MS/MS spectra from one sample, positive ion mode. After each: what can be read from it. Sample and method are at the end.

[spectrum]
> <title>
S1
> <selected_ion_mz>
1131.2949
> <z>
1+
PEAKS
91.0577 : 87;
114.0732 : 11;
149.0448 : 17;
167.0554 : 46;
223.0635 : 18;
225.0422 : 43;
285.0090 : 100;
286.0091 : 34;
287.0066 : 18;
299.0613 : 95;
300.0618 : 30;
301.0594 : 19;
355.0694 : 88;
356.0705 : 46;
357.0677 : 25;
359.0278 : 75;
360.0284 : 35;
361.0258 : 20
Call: Likely siloxane background ion. Confidence 0.95. Observed at 11.3 min.

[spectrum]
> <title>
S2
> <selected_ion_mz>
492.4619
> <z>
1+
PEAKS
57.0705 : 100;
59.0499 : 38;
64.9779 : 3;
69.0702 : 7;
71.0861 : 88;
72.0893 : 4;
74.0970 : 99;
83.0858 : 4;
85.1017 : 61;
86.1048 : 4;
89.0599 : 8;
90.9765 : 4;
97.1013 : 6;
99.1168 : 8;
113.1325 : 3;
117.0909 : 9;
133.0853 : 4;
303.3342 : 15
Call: By mass alone: 117.0909 C6H13O2+, 99.1168 C7H15+, 97.1013 C7H13+, 89.0599 C4H9O2+, 85.1017 C6H13+, 74.0970 C4H12N+, 71.0861 C5H11+, 69.0702 C5H9+. Observed at 11.6 min.

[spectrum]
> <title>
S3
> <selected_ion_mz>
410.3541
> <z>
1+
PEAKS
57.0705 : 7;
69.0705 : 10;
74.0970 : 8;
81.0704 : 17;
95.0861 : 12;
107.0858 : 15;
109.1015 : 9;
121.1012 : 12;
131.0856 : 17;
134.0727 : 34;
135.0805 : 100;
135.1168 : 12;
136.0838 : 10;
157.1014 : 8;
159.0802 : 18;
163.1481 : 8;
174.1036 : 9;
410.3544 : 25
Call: By mass alone: 163.1481 C12H19+, 157.1014 C12H13+, 135.1168 C10H15+, 135.0805 C9H11O+, 131.0856 C10H11+, 121.1012 C9H13+, 109.1015 C8H13+, 107.0858 C8H11+, 95.0861 C7H11+, 81.0704 C6H9+, 74.0970 C4H12N+, 69.0705 C5H9+, 57.0705 C4H9+. Observed at 11.7 min.

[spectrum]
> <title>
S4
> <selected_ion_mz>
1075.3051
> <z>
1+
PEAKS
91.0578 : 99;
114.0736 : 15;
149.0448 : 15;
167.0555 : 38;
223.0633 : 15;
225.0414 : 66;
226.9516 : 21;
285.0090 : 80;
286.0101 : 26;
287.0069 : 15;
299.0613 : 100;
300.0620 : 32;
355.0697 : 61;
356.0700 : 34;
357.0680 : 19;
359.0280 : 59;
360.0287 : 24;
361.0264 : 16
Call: Likely siloxane background ion. Confidence 0.95. Observed at 11.5 min.

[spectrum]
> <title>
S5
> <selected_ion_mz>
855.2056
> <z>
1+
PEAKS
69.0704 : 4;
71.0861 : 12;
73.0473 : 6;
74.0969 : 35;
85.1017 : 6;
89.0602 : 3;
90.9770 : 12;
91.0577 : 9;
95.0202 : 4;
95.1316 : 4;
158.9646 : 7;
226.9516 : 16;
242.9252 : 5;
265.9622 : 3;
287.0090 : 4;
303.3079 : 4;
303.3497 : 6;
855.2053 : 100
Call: By mass alone: 89.0602 C4H9O2+, 85.1017 C6H13+, 74.0969 C4H12N+, 71.0861 C5H11+, 69.0704 C5H9+. Observed at 11.7 min.

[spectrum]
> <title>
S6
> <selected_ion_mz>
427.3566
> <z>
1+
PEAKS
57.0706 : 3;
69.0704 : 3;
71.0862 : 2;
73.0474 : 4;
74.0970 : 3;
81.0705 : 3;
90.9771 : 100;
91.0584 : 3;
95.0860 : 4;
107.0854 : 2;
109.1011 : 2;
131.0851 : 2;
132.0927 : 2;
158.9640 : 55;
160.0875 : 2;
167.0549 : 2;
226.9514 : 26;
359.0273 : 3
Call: Ion formula probably C29H47O2+. This ion alone may not settle the call. Some main peaks are unassigned, so the spectrum may be mixed. Observed at 11.7 min.

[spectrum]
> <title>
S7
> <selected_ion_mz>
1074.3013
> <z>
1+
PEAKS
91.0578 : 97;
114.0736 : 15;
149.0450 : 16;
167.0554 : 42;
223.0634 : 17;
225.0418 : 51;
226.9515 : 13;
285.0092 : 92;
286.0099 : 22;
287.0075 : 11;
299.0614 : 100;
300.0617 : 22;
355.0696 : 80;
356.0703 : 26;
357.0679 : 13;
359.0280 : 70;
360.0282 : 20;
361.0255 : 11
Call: Likely siloxane background ion. Confidence 0.95. Observed at 11.4 min.

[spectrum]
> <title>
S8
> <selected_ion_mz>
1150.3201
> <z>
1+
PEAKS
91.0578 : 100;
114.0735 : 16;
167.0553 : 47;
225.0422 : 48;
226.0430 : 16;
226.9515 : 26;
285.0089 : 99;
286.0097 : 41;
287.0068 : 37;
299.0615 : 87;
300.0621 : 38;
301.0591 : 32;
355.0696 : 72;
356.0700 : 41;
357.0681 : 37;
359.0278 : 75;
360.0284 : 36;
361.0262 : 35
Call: Likely siloxane background ion. Confidence 0.95. Observed at 11.4 min.

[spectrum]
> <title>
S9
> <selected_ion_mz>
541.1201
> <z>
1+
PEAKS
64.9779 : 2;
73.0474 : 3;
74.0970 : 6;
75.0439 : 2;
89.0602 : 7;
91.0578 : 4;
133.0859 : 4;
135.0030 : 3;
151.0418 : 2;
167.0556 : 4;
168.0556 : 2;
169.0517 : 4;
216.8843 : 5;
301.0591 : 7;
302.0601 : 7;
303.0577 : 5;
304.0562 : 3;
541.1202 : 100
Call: By mass alone: 169.0517 C9H5N4+, 168.0556 C10H6N3+, 133.0859 C6H13O3+, 89.0602 C4H9O2+, 75.0439 C3H7O2+, 74.0970 C4H12N+. Possible markers: 133.0859 (polyethylene glycol unit), 89.0602 (polyethylene glycol unit). Observed at 11.7 min.

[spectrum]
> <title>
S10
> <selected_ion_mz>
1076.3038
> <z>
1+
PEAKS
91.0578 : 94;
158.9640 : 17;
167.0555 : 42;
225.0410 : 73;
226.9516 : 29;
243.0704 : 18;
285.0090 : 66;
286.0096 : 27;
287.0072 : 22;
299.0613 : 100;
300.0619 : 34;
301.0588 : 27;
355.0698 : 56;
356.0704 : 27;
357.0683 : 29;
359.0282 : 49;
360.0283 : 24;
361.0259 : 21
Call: Likely siloxane background ion. Confidence 0.95. Observed at 11.6 min.

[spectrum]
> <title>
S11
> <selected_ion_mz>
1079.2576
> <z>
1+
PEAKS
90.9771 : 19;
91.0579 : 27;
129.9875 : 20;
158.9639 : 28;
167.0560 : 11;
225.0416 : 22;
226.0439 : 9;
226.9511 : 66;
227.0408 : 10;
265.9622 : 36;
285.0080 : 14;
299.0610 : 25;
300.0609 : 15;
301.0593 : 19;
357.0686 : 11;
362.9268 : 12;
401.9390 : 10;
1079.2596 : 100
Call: Not annotated. Observed at 11.4 min.

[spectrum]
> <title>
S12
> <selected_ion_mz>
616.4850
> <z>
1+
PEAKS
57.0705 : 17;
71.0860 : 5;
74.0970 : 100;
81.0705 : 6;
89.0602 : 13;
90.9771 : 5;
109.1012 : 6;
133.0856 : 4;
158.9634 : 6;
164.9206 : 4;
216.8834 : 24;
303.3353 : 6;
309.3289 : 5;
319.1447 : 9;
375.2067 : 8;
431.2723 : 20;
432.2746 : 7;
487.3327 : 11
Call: By mass alone: 109.1012 C8H13+, 89.0602 C4H9O2+, 81.0705 C6H9+, 74.0970 C4H12N+. Observed at 11.6 min.

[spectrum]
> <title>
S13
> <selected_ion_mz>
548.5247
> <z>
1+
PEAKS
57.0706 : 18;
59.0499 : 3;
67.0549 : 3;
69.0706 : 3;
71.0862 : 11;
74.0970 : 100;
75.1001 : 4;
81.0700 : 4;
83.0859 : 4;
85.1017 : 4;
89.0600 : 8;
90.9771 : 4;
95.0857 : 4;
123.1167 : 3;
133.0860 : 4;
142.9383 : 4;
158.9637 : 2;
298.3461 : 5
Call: By mass alone: 89.0600 C4H9O2+, 74.0970 C4H12N+, 71.0862 C5H11+. Observed at 11.6 min.

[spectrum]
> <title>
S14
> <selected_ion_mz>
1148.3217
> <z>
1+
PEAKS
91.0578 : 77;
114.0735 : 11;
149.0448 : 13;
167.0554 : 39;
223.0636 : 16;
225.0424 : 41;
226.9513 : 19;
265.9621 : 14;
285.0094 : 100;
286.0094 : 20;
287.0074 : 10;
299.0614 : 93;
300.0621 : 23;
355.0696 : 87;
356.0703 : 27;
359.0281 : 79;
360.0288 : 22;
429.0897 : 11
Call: Likely siloxane background ion. Confidence 0.95. Observed at 11.4 min.

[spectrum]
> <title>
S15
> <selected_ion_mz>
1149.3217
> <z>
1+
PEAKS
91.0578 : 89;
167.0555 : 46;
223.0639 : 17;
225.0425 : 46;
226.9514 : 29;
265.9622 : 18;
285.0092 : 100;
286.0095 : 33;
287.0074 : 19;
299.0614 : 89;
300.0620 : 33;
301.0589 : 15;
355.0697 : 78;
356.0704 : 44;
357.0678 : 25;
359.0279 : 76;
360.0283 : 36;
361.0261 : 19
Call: Likely siloxane background ion. Confidence 0.95. Observed at 11.5 min.

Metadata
Source given for the study: environmental samples
Instrument: Q Exactive HF
Preparation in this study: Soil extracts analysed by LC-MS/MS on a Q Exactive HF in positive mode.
Setting: forest
Method: positive mode LC-MS/MS, Q Exactive HF
Material: forest soil
Title: Tuebingen Forest Soil Meta-Metabolome
Keywords: Soil, Meta-Metabolome
